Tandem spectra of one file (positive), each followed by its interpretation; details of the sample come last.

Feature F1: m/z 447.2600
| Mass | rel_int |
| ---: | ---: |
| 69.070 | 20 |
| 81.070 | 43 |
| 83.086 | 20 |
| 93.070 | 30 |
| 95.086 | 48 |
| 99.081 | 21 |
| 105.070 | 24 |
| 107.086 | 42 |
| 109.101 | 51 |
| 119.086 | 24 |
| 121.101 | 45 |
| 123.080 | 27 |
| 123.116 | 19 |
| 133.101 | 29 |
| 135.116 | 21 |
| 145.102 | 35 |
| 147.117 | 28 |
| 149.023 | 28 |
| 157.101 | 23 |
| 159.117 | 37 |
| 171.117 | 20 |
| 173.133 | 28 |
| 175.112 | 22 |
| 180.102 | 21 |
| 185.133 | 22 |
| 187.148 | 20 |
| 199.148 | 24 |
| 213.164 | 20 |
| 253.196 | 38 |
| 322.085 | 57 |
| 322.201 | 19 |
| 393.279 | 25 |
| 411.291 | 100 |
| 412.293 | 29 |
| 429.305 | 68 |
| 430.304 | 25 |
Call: Low-mass fragments fit 173.133 C13H17+, 171.117 C13H15+, 159.117 C12H15+, 157.101 C12H13+, 147.117 C11H15+, 145.102 C11H13+, 135.116 C10H15+, 133.101 C10H13+, 123.116 C9H15+, 121.101 C9H13+, 119.086 C9H11+, 109.101 C8H13+, 107.086 C8H11+, 105.070 C8H9+, 95.086 C7H11+, 93.070 C7H9+, 83.086 C6H11+, 81.070 C6H9+, 69.070 C5H9+. No confident formula. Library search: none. Retention 3.4 min.

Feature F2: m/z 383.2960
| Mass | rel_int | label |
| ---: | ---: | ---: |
| 59.050 | 100 | C3H7O+ |
| 81.070 | 44 | C6H9+ |
| 87.044 | 28 | C4H7O2+ |
| 93.070 | 32 | C7H9+ |
| 95.085 | 46 | C7H11+ |
| 105.070 | 28 | C8H9+ |
| 107.086 | 31 | C8H11+ |
| 109.101 | 25 | C8H13+ |
| 117.091 | 41 | C6H13O2+ |
| 119.086 | 30 | C9H11+ |
| 121.101 | 23 | C9H13+ |
| 126.091 | 23 |  |
| 131.049 | 23 | C9H7O+ |
| 131.086 | 19 | C10H11+ |
| 133.101 | 42 | C10H13+ |
| 145.101 | 33 | C11H13+ |
| 147.117 | 12 | C11H15+ |
| 157.101 | 39 | C12H13+ |
| 159.117 | 38 | C12H15+ |
| 169.101 | 22 | C13H13+ |
| 171.117 | 30 | C13H15+ |
| 173.132 | 12 | C13H17+ |
| 177.127 | 54 | C12H17O+ |
| 180.101 | 36 |  |
| 183.117 | 22 | C14H15+ |
| 185.133 | 11 | C14H17+ |
| 197.133 | 19 | C15H17+ |
| 199.149 | 11 | C15H19+ |
| 211.149 | 19 | C16H19+ |
| 225.163 | 32 | C17H21+ |
| 251.180 | 21 | C19H23+ |
| 285.186 | 12 | C19H25O2+ (C7H14 lost) |
| 303.195 | 38 |  |
| 323.127 | 11 |  |
| 340.156 | 18 |  |
| 383.297 | 54 | C26H39O2+ precursor |
Call: Ion formula C26H39O2+; adduct and structure open. Likely class: Steroids and steroid derivatives. This scan alone may not settle the call. Confidence 0.95. Retention 3.3 min.

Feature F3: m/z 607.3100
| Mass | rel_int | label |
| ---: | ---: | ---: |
| 73.029 | 13 | C3H5O2+ |
| 86.097 | 4 | C5H12N+ |
| 87.044 | 13 | C4H7O2+ |
| 89.060 | 31 |  |
| 133.086 | 16 |  |
| 140.068 | 97 | C5H8N4O+• |
| 166.087 | 11 | C9H12NO2+ |
| 180.102 | 35 | C10H14NO2+ |
| 182.081 | 4 | C9H12NO3+ |
| 189.052 | 13 | C6H9N2O5+ |
| 257.128 | 4 | C15H17N2O2+ |
| 271.144 | 4 | C16H19N2O2+ |
| 286.130 | 7 | C13H20NO6+ |
| 287.138 | 15 | C16H19N2O3+ |
| 288.141 | 5 |  |
| 299.138 | 4 | C17H19N2O3+ |
| 301.154 | 100 | C17H21N2O3+ |
| 302.158 | 19 |  |
| 303.171 | 6 | C17H23N2O3+ |
| 315.133 | 13 | C17H19N2O4+ |
| 316.138 | 7 |  |
| 317.149 | 6 | C17H21N2O4+ |
| 410.210 | 5 |  |
| 464.219 | 4 |  |
| 482.224 | 10 |  |
| 607.313 | 22 | C33H43N4O7+ precursor |
Call: Likely formula C33H42N4O7 ([M+H]+, ion C33H43N4O7+). Likely class: Tetrapyrroles and derivatives. Confidence 0.79. Retention 3.4 min.

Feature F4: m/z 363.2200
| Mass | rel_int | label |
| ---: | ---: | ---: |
| 57.070 | 100 | C4H9+ |
| 81.070 | 39 | C6H9+ |
| 83.086 | 20 | C6H11+ |
| 91.054 | 19 | C7H7+ |
| 93.070 | 34 | C7H9+ |
| 95.086 | 48 | C7H11+ |
| 105.070 | 21 | C8H9+ |
| 107.086 | 36 | C8H11+ |
| 109.101 | 21 | C8H13+ |
| 119.085 | 23 | C9H11+ |
| 121.102 | 30 | C9H13+ |
| 126.092 | 24 |  |
| 131.085 | 28 | C10H11+ |
| 133.101 | 32 | C10H13+ |
| 135.117 | 22 | C10H15+ |
| 145.101 | 44 | C11H13+ |
| 147.117 | 19 | C11H15+ |
| 149.024 | 69 |  |
| 157.101 | 23 | C12H13+ |
| 159.117 | 21 | C12H15+ |
| 169.100 | 20 | C13H13+ |
| 183.118 | 20 | C14H15+ |
| 191.107 | 18 | C12H15O2+ |
| 253.194 | 21 |  |
| 263.180 | 30 |  |
| 275.201 | 25 | C18H27O2+ (H8O3S lost) |
| 281.189 | 34 |  |
| 285.184 | 28 |  |
| 299.200 | 53 |  |
| 303.195 | 29 |  |
| 309.183 | 21 |  |
| 317.211 | 18 |  |
| 327.195 | 44 |  |
| 327.232 | 25 |  |
| 345.206 | 45 |  |
| 363.217 | 86 | C18H35O5S+ precursor |
Call: Best ion formula, uncertain: C18H35O5S+. This spectrum alone may not be enough to confirm it. Confidence 0.63. Retention 3.3 min.

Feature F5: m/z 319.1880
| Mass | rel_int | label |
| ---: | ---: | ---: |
| 55.055 | 18 | C4H7+ |
| 69.070 | 5 | C5H9+ |
| 81.070 | 9 | C6H9+ |
| 83.086 | 22 | C6H11+ |
| 93.070 | 9 | C7H9+ |
| 95.086 | 15 | C7H11+ |
| 105.070 | 6 | C8H9+ |
| 107.086 | 8 | C8H11+ |
| 109.101 | 8 | C8H13+ |
| 119.086 | 8 | C9H11+ |
| 121.101 | 15 | C9H13+ |
| 126.092 | 25 |  |
| 131.086 | 6 | C10H11+ |
| 133.101 | 10 | C10H13+ |
| 135.117 | 7 | C10H15+ |
| 145.101 | 5 | C11H13+ |
| 147.117 | 7 | C11H15+ |
| 149.096 | 6 | C10H13O+ |
| 149.133 | 8 | C11H17+ |
| 159.117 | 7 | C12H15+ |
| 166.087 | 5 |  |
| 167.107 | 5 | C10H15O2+ |
| 185.133 | 4 | C14H17+ |
| 187.149 | 6 | C14H19+ |
| 213.164 | 5 | C16H21+ |
| 215.180 | 7 | C16H23+ |
| 255.212 | 7 |  |
| 272.209 | 4 |  |
| 273.186 | 4 |  |
| 277.180 | 7 | C17H25O3+ (H3NaO lost) |
| 283.205 | 6 |  |
| 289.152 | 6 |  |
| 301.180 | 5 | C17H26NaO3+ (H2O lost) |
| 301.217 | 16 |  |
| 310.157 | 26 |  |
| 319.189 | 100 | C17H28NaO4+ precursor |
Call: Best ion formula, uncertain: C17H28NaO4+. Confidence 0.69. Retention 3.3 min.

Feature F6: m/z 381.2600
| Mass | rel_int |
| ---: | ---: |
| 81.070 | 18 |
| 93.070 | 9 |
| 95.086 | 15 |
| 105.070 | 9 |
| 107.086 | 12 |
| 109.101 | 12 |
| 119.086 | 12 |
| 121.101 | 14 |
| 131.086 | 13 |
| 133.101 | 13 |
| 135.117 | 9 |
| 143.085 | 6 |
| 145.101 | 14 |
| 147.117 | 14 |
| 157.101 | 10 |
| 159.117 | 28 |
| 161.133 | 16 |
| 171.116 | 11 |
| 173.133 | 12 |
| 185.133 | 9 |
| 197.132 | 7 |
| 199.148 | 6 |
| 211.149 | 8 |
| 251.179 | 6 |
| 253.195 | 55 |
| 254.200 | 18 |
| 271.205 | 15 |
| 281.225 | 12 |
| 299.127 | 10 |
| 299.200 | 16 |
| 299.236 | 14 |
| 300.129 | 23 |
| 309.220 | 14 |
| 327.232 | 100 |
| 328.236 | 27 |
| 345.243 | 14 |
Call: Low-mass fragments fit 173.133 C13H17+, 171.116 C13H15+, 161.133 C12H17+, 159.117 C12H15+, 147.117 C11H15+, 145.101 C11H13+, 143.085 C11H11+, 135.117 C10H15+, 133.101 C10H13+, 131.086 C10H11+, 121.101 C9H13+, 119.086 C9H11+, 109.101 C8H13+, 107.086 C8H11+, 105.070 C8H9+, 95.086 C7H11+, 93.070 C7H9+, 81.070 C6H9+. No confident formula. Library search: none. Retention 3.5 min.

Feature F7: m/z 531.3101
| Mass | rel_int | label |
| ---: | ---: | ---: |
| 81.070 | 9 | C6H9+ |
| 95.086 | 20 | C7H11+ |
| 109.101 | 15 | C8H13+ |
| 121.101 | 9 | C9H13+ |
| 123.080 | 8 | C8H11O+ |
| 126.022 | 40 | C2H8NO3S+ |
| 145.101 | 11 | C11H13+ |
| 147.117 | 13 | C11H15+ |
| 157.101 | 13 | C12H13+ |
| 159.117 | 15 | C12H15+ |
| 171.117 | 9 | C13H15+ |
| 197.133 | 11 | C15H17+ |
| 203.180 | 10 | C15H23+ |
| 209.132 | 10 |  |
| 211.148 | 10 | C16H19+ |
| 241.159 | 9 | C17H21O+ |
| 251.179 | 12 |  |
| 253.195 | 26 | C19H25+ |
| 269.190 | 10 | C19H25O+ |
| 297.258 | 9 | C22H33+ |
| 307.241 | 39 |  |
| 308.245 | 10 |  |
| 317.226 | 16 |  |
| 325.253 | 38 | C23H33O+ |
| 326.256 | 12 |  |
| 335.236 | 48 |  |
| 336.240 | 13 |  |
| 353.248 | 43 |  |
| 354.251 | 11 |  |
| 460.251 | 28 | C26H38NO4S+ (H9NO3 lost) |
| 461.255 | 10 |  |
| 478.262 | 100 | C26H40NO5S+ (2 H2O + NH3 lost) |
| 479.266 | 28 |  |
| 496.273 | 31 | C26H42NO6S+ (H2O + NH3 lost) |
| 497.275 | 11 |  |
| 514.285 | 8 | C26H44NO7S+ (NH3 lost) |
Call: [M+NH4]+ of C26H43NO7S; best candidate, uncertain: CC(C=CC(=O)NCCS(=O)(=O)O)C1CCC2C3C(O)C(O)C4CC(O)CCC4(C)C3CCC12C. Likely class: Steroids and steroid derivatives. Confidence 0.60. Retention 3.3 min.
Candidates for C26H43NO7S [M+NH4]+, with the chance of each: CC(C=CC(=O)NCCS(=O)(=O)O)C1CCC2C3C(O)C(O)C4CC(O)CCC4(C)C3CCC12C: 0.60 | not listed: 0.40

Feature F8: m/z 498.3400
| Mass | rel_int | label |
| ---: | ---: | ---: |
| 75.027 | 13 |  |
| 95.085 | 19 | C7H11+ |
| 105.070 | 10 | C8H9+ |
| 107.086 | 17 | C8H11+ |
| 108.048 | 36 |  |
| 109.101 | 20 | C8H13+ |
| 119.086 | 12 | C9H11+ |
| 121.101 | 13 | C9H13+ |
| 133.101 | 18 | C10H13+ |
| 135.117 | 10 | C10H15+ |
| 145.101 | 17 | C11H13+ |
| 147.117 | 15 | C11H15+ |
| 157.102 | 13 | C12H13+ |
| 159.117 | 20 | C12H15+ |
| 166.086 | 32 | C9H12NO2+ |
| 171.117 | 14 | C13H15+ |
| 173.133 | 11 | C13H17+ |
| 185.132 | 11 | C14H17+ |
| 197.132 | 10 | C15H17+ |
| 199.148 | 12 | C15H19+ |
| 209.133 | 12 | C16H17+ |
| 211.148 | 11 | C16H19+ |
| 251.180 | 16 | C19H23+ |
| 279.210 | 14 |  |
| 297.220 | 19 |  |
| 391.263 | 14 |  |
| 398.306 | 13 | C26H40NO2+ |
| 409.274 | 56 | C27H37O3+ (H11NO4 lost) |
| 410.276 | 17 |  |
| 427.284 | 100 | C27H39O4+ (H9NO3 lost) |
| 428.289 | 26 |  |
| 434.328 | 11 | C26H44NO4+ (CH2O2 + H2O lost) |
| 444.293 | 13 | C23H42NO7+ (C4H6 lost) |
| 445.295 | 38 | C27H41O5+ (2 H2O + NH3 lost) |
| 462.303 | 11 |  |
| 463.307 | 13 | C27H43O6+ (H2O + NH3 lost) |
Call: Best ion formula, uncertain: C27H48NO7+. This scan alone may not settle the call. Confidence 0.79. Retention 3.4 min.

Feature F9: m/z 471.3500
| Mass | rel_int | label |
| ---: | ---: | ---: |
| 69.070 | 14 | C5H9+ |
| 81.070 | 27 | C6H9+ |
| 83.086 | 14 | C6H11+ |
| 85.065 | 15 | C5H9O+ |
| 93.070 | 19 | C7H9+ |
| 95.086 | 35 | C7H11+ |
| 99.081 | 12 | C6H11O+ |
| 105.070 | 14 | C8H9+ |
| 107.085 | 31 | C8H11+ |
| 109.101 | 38 | C8H13+ |
| 111.081 | 9 | C7H11O+ |
| 119.086 | 22 | C9H11+ |
| 121.101 | 23 | C9H13+ |
| 125.096 | 15 | C8H13O+ |
| 127.112 | 14 | C8H15O+ |
| 129.091 | 17 | C7H13O2+ |
| 131.086 | 8 | C10H11+ |
| 133.101 | 20 | C10H13+ |
| 145.101 | 20 | C11H13+ |
| 147.117 | 22 | C11H15+ |
| 157.101 | 27 | C12H13+ |
| 159.117 | 29 | C12H15+ |
| 171.117 | 14 | C13H15+ |
| 173.133 | 13 | C13H17+ |
| 180.102 | 19 |  |
| 183.116 | 14 | C14H15+ |
| 199.149 | 13 | C15H19+ |
| 213.164 | 13 | C16H21+ |
| 251.179 | 15 | C19H23+ |
| 345.145 | 100 |  |
| 346.148 | 29 |  |
| 347.157 | 18 |  |
| 365.284 | 14 | C26H37O+ |
| 383.295 | 70 | C26H39O2+ (C4H8O2 lost) |
| 401.305 | 44 | C26H41O3+ (C4H6O lost) |
| 435.328 | 8 | C30H43O2+ (2 H2O lost) |
Call: Best ion formula, uncertain: C30H47O4+. Another ion of the same compound would help confirm this. Confidence 0.78. Retention 3.4 min.

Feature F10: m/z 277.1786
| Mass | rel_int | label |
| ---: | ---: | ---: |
| 56.965 | 6 |  |
| 67.054 | 5 | C5H7+ |
| 81.070 | 11 | C6H9+ |
| 83.086 | 5 | C6H11+ |
| 93.070 | 10 | C7H9+ |
| 95.086 | 10 | C7H11+ |
| 97.065 | 9 | C6H9O+ |
| 97.101 | 9 | C7H13+ |
| 105.070 | 7 | C8H9+ |
| 107.086 | 11 | C8H11+ |
| 109.065 | 19 | C7H9O+ |
| 109.101 | 9 | C8H13+ |
| 119.086 | 6 | C9H11+ |
| 121.101 | 25 | C9H13+ |
| 123.081 | 30 | C8H11O+ |
| 125.096 | 10 | C8H13O+ |
| 133.101 | 4 | C10H13+ |
| 135.081 | 6 | C9H11O+ |
| 135.117 | 6 | C10H15+ |
| 139.112 | 9 | C9H15O+ |
| 157.102 | 9 | C12H13+ |
| 171.117 | 7 | C13H15+ |
| 173.133 | 7 | C13H17+ |
| 199.112 | 9 | C14H15O+ (C3H10O2 lost) |
| 203.128 | 7 |  |
| 213.128 | 10 | C15H17O+ (C2H8O2 lost) |
| 213.164 | 21 | C16H21+ (CH2O2 + H2O lost) |
| 213.923 | 11 |  |
| 217.122 | 7 | C14H17O2+ (C3H8O lost) |
| 231.139 | 14 | C15H19O2+ (C2H6O lost) |
| 231.175 | 45 | C16H23O+ (CH2O2 lost) |
| 232.178 | 8 |  |
| 235.170 | 16 | C15H23O2+ (C2H2O lost) |
| 241.123 | 10 |  |
| 259.131 | 13 |  |
| 277.180 | 100 | C17H25O3+ precursor |
Call: [M+H]+ of C17H24O3; best candidate, uncertain: 13-Keto-8(14)-Podocarpen-18-oic acid, CC1(C(=O)O)CCCC2(C)C3CCC(=O)C=C3CCC12. Confidence 0.57. Retention 3.3 min.
Candidates for C17H24O3 [M+H]+, with the chance of each: 13-Keto-8(14)-Podocarpen-18-oic acid, CC1(C(=O)O)CCCC2(C)C3CCC(=O)C=C3CCC12: 0.57 | CC1(C(=O)O)CCC2C(CCC3=CC(=O)CCC32C)C1: 0.04 | CC(C)=C1CC(C)(C(=O)O)C23CCCC12CC(=O)CC3: 0.03 | not listed: 0.36

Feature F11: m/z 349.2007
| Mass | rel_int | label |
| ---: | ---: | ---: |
| 81.070 | 19 | C6H9+ |
| 93.070 | 14 | C7H9+ |
| 95.085 | 21 | C7H11+ |
| 107.086 | 20 | C8H11+ |
| 109.101 | 30 | C8H13+ |
| 119.086 | 13 | C9H11+ |
| 121.101 | 12 | C9H13+ |
| 126.091 | 10 |  |
| 133.101 | 14 | C10H13+ |
| 135.080 | 10 | C9H11O+ |
| 145.101 | 22 | C11H13+ |
| 147.081 | 14 | C10H11O+ |
| 147.117 | 13 | C11H15+ |
| 159.117 | 17 | C12H15+ |
| 164.107 | 37 |  |
| 166.086 | 34 |  |
| 175.112 | 23 | C12H15O+ |
| 180.102 | 72 |  |
| 201.091 | 11 | C13H13O2+ |
| 202.095 | 20 |  |
| 224.128 | 27 |  |
| 225.164 | 15 | C17H21+ |
| 243.174 | 11 | C17H23O+ |
| 251.178 | 19 | C19H23+ (CH6O5 lost) |
| 257.190 | 13 | C18H25O+ (C2H4O4 lost) |
| 267.174 | 26 | C19H23O+ (CH6O4 lost) |
| 269.190 | 54 | C19H25O+ (CH4O4 lost) |
| 285.185 | 43 | C19H25O2+ (CH2O2 + H2O lost) |
| 289.181 | 15 | C18H25O3+ (C2H4O2 lost) |
| 303.194 | 31 | C19H27O3+ (CH2O2 lost) |
| 305.185 | 13 |  |
| 313.215 | 16 |  |
| 315.196 | 15 |  |
| 330.178 | 20 |  |
| 331.191 | 42 | C20H27O4+ (H2O lost) |
| 349.200 | 100 | C20H29O5+ precursor |
Call: Likely formula C20H28O5 ([M+H]+, ion C20H29O5+). Confidence 0.71. Retention 3.4 min.

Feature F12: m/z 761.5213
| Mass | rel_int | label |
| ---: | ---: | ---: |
| 81.070 | 5 | C6H9+ |
| 145.101 | 4 | C11H13+ |
| 147.117 | 6 | C11H15+ |
| 159.117 | 13 | C12H15+ |
| 161.133 | 7 | C12H17+ |
| 173.133 | 6 | C13H17+ |
| 253.195 | 32 | C19H25+ |
| 254.199 | 6 |  |
| 271.205 | 7 | C19H27O+ |
| 281.226 | 9 | C21H29+ |
| 299.236 | 11 | C21H31O+ |
| 309.221 | 11 | C22H29O+ |
| 315.232 | 4 | C21H31O2+ |
| 327.232 | 100 | C22H31O2+ |
| 328.235 | 21 |  |
| 345.243 | 41 | C22H33O3+ |
| 346.246 | 9 |  |
Call: Best ion formula, uncertain: C44H73O10+. Confidence 0.75. Retention 3.4 min.
Candidates for C22H36O5 [2M+H]+, with the chance of each: Bisnorcholic acid, CC(C(=O)O)C1CCC2C3C(O)CC4CC(O)CCC4(C)C3CC(O)C12C: 0.30 | Dinoravicholic acid, CC(C(=O)O)C1C(O)CC2C3C(O)CC4CC(O)CCC4(C)C3CCC21C: 0.13 | Dinorhyocholic acid, CC(C(=O)O)C1CCC2C3C(O)C(O)C4CC(O)CCC4(C)C3CCC12C: 0.04 | not listed: 0.53

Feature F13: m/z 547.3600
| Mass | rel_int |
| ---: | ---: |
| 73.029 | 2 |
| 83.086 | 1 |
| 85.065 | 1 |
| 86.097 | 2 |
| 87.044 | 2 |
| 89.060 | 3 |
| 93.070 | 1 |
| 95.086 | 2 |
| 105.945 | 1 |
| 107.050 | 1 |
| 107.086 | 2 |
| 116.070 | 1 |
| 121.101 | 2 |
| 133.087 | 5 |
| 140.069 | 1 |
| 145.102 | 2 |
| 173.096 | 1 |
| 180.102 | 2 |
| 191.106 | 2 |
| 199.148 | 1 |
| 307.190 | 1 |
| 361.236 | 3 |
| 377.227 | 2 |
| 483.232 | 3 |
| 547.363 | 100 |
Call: Low-mass fragments fit 145.102 C11H13+, 133.087 C6H13O3+, 121.101 C9H13+, 116.070 C5H10NO2+, 107.086 C8H11+, 107.050 C7H7O+, 95.086 C7H11+, 93.070 C7H9+, 89.060 C4H9O2+, 87.044 C4H7O2+, 86.097 C5H12N+, 83.086 C6H11+, 73.029 C3H5O2+. Possible markers: 133.087 (polyethylene glycol unit), 89.060 (polyethylene glycol unit), 86.097 (leucine or isoleucine immonium). No confident formula. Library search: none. Retention 3.4 min.

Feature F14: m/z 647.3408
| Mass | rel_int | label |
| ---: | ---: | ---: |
| 73.029 | 18 | C3H5O2+ |
| 87.044 | 10 | C4H7O2+ |
| 89.060 | 29 |  |
| 102.068 | 7 |  |
| 126.092 | 10 | C7H12NO+ |
| 133.086 | 11 |  |
| 140.068 | 19 | C5H11NNaO2+ |
| 148.073 | 24 | C7H11NNaO+ |
| 177.111 | 6 |  |
| 180.102 | 6 | C10H14NO2+ |
| 196.096 | 6 | C10H14NO3+ |
| 202.084 | 27 | C10H13NNaO2+ |
| 220.094 | 8 |  |
| 232.095 | 100 | C11H15NNaO3+ |
| 233.097 | 11 |  |
| 279.146 | 10 |  |
| 304.173 | 5 | C12H27NNaO6+ |
| 313.152 | 29 |  |
| 321.156 | 20 |  |
| 325.151 | 19 |  |
| 345.179 | 19 |  |
| 365.150 | 34 |  |
| 377.172 | 6 |  |
| 378.175 | 8 |  |
| 397.173 | 48 |  |
| 398.093 | 7 |  |
| 446.238 | 7 |  |
| 467.239 | 6 |  |
| 490.233 | 8 |  |
| 491.236 | 7 | C32H31N2O3+ |
| 503.260 | 8 |  |
| 522.256 | 78 |  |
| 523.258 | 11 |  |
| 593.315 | 6 | C32H46N2NaO7+ (C2H2N2 lost) |
| 615.317 | 11 | C33H44N4NaO6+ (CH4O lost) |
| 647.342 | 74 | C34H48N4NaO7+ precursor |
Call: Likely formula C34H48N4O7 ([M+Na]+, ion C34H48N4NaO7+). Confidence 0.79. Retention 3.3 min.

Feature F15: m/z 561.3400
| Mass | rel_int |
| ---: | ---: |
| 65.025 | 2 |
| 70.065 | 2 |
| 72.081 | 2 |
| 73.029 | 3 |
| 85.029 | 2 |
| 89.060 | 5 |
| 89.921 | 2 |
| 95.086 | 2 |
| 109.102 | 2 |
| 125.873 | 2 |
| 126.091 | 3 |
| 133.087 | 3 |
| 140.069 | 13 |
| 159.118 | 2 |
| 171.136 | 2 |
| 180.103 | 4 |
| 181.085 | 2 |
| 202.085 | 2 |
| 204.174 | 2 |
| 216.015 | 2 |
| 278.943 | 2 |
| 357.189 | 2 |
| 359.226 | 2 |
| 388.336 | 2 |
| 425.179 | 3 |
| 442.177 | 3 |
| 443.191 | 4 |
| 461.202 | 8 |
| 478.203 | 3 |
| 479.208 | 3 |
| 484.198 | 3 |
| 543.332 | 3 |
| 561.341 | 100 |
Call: Precursor loses H2O to 543.332. Low-mass fragments fit 133.087 C6H13O3+, 109.102 C8H13+, 95.086 C7H11+, 89.060 C4H9O2+, 85.029 C4H5O2+, 73.029 C3H5O2+, 72.081 C4H10N+, 70.065 C4H8N+. Possible markers: 133.087 (polyethylene glycol unit), 89.060 (polyethylene glycol unit), 70.065 (proline immonium). No confident formula. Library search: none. Retention 3.4 min.

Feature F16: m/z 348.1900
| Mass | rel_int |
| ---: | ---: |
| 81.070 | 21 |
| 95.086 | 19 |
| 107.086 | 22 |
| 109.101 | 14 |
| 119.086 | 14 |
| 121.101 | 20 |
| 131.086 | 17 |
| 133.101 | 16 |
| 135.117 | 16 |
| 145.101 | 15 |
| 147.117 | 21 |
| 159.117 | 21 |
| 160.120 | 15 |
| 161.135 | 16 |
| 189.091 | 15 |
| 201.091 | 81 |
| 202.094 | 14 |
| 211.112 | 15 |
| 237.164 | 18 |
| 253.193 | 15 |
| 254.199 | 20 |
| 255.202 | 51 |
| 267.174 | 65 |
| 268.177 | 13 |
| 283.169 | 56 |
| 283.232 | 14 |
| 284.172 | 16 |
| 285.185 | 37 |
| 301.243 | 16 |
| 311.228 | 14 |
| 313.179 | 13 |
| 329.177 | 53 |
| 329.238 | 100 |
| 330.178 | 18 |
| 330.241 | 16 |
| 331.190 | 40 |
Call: Best ion formula, uncertain: C20H27O5+. What was isolated is the M+1 isotope of that ion. Confidence 0.75. Retention 3.4 min.

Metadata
Species: Rattus norvegicus
Acquired on: Q Exactive
Study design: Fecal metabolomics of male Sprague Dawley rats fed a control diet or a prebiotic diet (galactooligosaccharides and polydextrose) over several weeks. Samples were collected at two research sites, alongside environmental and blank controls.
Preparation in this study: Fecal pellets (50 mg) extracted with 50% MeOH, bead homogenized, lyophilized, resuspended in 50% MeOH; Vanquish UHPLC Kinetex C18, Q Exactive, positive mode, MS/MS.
Material: feces
Dataset: ONR RatStudy
MassIVE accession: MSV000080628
